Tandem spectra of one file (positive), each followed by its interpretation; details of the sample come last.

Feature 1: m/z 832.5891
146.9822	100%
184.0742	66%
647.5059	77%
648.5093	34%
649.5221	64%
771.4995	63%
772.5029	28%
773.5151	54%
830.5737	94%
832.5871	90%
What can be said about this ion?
Composition C48H83NO8P+; not identified further. Likely class: Glycerophospholipids. This scan alone may not settle the call. Estimated probability 0.92. RT = 534 s.
Annotated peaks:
  773.5151 = C45H74O8P+ (C3H9N lost)
  832.5871 = precursor

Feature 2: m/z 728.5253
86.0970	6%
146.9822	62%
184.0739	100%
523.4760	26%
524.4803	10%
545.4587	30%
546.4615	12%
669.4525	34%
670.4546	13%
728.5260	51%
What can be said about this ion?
Neutral losses: C3H9N to 669.4525. Small ions: 86.0970 C5H12N+. Formula: undetermined. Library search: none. RT = 536 s

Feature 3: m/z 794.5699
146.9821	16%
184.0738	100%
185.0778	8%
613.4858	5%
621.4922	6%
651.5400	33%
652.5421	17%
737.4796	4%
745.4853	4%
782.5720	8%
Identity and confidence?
Ion C45H81NO8P+, likely [M+H]+ of C45H80NO8P; structure open. This scan alone may not settle the call. Estimated probability 0.73. RT = 542 s.
Annotated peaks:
  652.5421 = C39H75NO4P+

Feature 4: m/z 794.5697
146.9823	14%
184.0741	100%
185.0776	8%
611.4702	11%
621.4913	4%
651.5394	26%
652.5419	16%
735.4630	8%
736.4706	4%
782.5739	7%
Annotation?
Ion C45H81NO8P+, likely [M+H]+ of C45H80NO8P; structure open. This scan alone may not settle the call. Estimated probability 0.74. RT = 547 s.
Annotated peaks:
  652.5419 = C39H75NO4P+

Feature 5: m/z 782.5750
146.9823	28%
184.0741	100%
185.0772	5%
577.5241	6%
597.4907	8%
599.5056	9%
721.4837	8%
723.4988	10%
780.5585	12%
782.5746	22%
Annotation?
Best ion formula, uncertain: C44H81NO8P+. Estimated probability 0.70. RT = 552 s.
Annotated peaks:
  723.4988 = C41H72O8P+ (C3H9N lost)
  782.5746 = precursor

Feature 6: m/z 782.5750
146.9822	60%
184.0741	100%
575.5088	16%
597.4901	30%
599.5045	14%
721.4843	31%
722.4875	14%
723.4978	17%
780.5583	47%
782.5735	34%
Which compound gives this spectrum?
Best ion formula, uncertain: C42H82NNaO8P+. Estimated probability 0.86. RT = 557 s.
Annotated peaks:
  146.9822 = C2H5NaO4P+
  597.4901 = C39H65O4+
  723.4978 = C39H73NaO8P+ (C3H9N lost)
  782.5735 = precursor

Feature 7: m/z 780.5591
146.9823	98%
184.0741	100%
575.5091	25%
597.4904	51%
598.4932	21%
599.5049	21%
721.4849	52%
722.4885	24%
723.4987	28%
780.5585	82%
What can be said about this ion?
Neutral losses: C3H9N to 721.4849. Formula: undetermined. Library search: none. RT = 558 s

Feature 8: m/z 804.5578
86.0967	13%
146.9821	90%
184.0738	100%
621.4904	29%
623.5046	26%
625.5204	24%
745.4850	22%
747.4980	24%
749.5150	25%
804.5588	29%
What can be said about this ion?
Probably PC 38:7, C46H78NO8P, as [M+H]+. This scan alone may not settle the call. Estimated probability 0.88. RT = 561 s.
Annotated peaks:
  86.0967 = C5H12N+
  804.5588 = precursor

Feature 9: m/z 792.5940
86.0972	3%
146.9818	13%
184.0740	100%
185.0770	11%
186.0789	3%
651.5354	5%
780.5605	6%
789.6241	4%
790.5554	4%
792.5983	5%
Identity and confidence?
Ion C46H83NO7P+, likely [M+H-H2O]+ of C46H84NO8P; structure open. Estimated probability 0.83. RT = 564 s

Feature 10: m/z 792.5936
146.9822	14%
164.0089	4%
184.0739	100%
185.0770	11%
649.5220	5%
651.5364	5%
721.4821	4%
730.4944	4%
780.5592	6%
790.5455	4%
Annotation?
Ion C46H83NO7P+, likely [M+H-H2O]+ of C46H84NO8P; structure open. Estimated probability 0.83. RT = 565 s.
Annotated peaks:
  649.5220 = C43H69O4+
  651.5364 = C43H71O4+

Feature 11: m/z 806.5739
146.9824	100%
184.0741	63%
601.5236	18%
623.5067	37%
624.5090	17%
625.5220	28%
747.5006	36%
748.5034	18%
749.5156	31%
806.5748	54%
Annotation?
Composition C46H81NO8P+; not identified further. Likely class: Glycerophospholipids. Estimated probability 0.95. RT = 574 s

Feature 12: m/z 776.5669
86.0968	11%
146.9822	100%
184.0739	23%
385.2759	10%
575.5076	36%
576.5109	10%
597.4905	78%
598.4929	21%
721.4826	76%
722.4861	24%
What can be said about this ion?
Best ion formula, uncertain: C45H79NO7P+. Much of the strong signal is not assigned to this ion. RT = 576 s

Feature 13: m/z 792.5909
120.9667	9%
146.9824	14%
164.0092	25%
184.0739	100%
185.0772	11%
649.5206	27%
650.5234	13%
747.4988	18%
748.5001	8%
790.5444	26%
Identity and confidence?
Ion C46H83NO7P+, likely [M+H]+ of C46H82NO7P; structure open. This scan alone may not settle the call. Estimated probability 0.78. RT = 577 s

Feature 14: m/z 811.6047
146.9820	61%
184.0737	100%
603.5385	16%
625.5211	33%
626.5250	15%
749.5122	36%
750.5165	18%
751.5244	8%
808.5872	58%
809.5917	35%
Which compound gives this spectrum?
Best ion formula, uncertain: C46H85NO8P+. The selected precursor is its M+1 isotope peak. RT = 579 s

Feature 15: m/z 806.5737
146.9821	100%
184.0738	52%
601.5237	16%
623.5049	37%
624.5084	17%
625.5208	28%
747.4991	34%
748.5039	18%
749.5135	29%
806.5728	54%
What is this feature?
Composition C46H81NO8P+; not identified further. Estimated probability 0.95. RT = 579 s.
Annotated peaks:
  623.5049 = C41H67O4+
  625.5208 = C41H69O4+
  747.4991 = C43H72O8P+ (C3H9N lost)
  748.5039 = C43H73O8P+•
  749.5135 = C43H74O8P+ (C3H7N lost)
  806.5728 = precursor

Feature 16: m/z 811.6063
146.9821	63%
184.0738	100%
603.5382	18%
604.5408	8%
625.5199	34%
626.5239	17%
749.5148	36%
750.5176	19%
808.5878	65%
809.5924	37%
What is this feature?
Best ion formula, uncertain: C46H85NO8P+. The selected precursor is its M+1 isotope peak. RT = 580 s

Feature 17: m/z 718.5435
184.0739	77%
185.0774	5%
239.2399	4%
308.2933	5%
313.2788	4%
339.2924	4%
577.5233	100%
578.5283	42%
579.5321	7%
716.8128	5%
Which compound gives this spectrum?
Composition C39H77NO8P+; not identified further. Estimated probability 1.00. RT = 591 s.
Annotated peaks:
  308.2933 = C20H38NO+

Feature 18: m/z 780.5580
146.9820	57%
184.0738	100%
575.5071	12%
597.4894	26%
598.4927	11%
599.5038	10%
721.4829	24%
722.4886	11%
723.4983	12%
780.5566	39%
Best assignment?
Best ion formula, uncertain: C42H80NNaO8P+. Estimated probability 0.62. RT = 593 s.
Annotated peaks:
  146.9820 = C2H5NaO4P+
  597.4894 = C39H65O4+
  780.5566 = precursor

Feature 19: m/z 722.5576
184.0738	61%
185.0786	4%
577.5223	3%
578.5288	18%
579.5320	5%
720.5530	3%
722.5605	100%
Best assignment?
Tentative formulas, best first: C40H77NNaO8+, score 0.13. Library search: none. RT = 594 s

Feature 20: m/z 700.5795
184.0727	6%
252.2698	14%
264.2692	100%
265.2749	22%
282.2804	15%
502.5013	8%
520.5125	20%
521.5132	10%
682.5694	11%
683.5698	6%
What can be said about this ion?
A weak lead: HexCer 34:1;O2, C40H77NO8, [M+H]+. Estimated probability 0.62. RT = 595 s.
Annotated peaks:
  252.2698 = C17H34N+
  264.2692 = C18H34N+
  282.2804 = C18H36NO+
  502.5013 = C34H64NO+

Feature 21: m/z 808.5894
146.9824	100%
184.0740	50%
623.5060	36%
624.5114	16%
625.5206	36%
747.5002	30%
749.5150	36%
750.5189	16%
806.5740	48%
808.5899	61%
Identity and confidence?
Neutral losses: C3H9N to 749.5150. Formula: undetermined. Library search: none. RT = 597 s

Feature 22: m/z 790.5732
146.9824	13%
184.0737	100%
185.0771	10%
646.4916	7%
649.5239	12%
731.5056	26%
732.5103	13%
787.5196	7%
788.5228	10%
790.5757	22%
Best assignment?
Best ion formula, uncertain: C44H82NNaO7P+. Likely class: Glycerophospholipids. Estimated probability 0.74. RT = 614 s.
Annotated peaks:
  146.9824 = C2H5NaO4P+
  732.5103 = C41H74NaO7P+•
  790.5757 = precursor

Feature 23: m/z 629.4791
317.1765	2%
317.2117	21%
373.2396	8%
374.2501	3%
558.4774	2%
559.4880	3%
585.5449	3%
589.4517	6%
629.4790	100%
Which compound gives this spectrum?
Best ion formula, uncertain: C37H66NaO6+. This scan alone may not settle the call. RT = 619 s

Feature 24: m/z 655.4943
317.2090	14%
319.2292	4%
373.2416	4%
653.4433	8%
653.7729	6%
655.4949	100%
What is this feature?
Best ion formula, uncertain: C39H68NaO6+. This scan alone may not settle the call. RT = 621 s

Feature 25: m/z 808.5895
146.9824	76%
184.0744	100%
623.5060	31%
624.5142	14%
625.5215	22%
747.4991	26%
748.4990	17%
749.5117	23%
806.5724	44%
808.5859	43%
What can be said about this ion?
Neutral losses: C3H9N to 749.5117. Formula: undetermined. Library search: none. RT = 626 s

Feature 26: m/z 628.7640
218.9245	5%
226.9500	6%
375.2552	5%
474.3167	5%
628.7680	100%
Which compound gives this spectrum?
Likely inorganic or metal-containing ion. This scan alone may not settle the call. Estimated probability 0.75. RT = 641 s

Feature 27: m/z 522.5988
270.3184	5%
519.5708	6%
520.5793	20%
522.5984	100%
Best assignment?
Composition C36H76N+; not identified further. RT = 668 s

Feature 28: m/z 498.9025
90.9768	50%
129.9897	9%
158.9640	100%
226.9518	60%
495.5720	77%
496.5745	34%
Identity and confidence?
Likely inorganic or metal-containing ion. Estimated probability 0.80. RT = 713 s

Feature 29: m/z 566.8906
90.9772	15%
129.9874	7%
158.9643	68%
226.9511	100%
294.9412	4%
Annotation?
Likely inorganic or metal-containing ion. Estimated probability 0.80. RT = 715 s

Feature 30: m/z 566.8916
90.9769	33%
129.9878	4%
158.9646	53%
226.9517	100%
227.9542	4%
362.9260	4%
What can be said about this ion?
Likely inorganic or metal-containing ion. Estimated probability 0.80. RT = 716 s

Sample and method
Organism: Mus musculus
Instrument: impact
Preparation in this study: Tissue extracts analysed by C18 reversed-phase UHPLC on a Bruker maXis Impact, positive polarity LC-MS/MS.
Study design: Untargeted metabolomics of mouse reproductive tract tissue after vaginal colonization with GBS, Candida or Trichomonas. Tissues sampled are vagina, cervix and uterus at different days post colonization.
Method: C18 RP-UHPLC positive maXis Impact
Material: uterus
Accession: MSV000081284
